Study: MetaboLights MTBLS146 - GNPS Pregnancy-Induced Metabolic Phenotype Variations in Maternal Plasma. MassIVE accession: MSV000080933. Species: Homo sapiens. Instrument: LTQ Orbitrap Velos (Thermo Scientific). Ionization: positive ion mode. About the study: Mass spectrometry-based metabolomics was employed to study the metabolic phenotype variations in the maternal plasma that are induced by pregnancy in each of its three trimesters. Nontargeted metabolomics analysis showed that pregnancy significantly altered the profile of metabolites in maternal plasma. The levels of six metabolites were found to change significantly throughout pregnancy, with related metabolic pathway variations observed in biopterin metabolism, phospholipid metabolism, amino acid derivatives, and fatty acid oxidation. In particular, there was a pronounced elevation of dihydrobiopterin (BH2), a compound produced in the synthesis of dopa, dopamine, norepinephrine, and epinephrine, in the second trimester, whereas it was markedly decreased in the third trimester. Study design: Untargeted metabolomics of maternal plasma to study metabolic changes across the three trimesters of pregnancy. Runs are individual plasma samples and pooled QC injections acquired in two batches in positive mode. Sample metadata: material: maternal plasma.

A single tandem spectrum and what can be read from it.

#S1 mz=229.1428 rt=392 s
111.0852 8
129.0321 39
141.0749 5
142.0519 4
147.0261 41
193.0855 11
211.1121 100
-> Best ion formula, uncertain: C12H21O4+. A better scan would help confirm this. Some main peaks are unassigned, so the spectrum may be mixed.
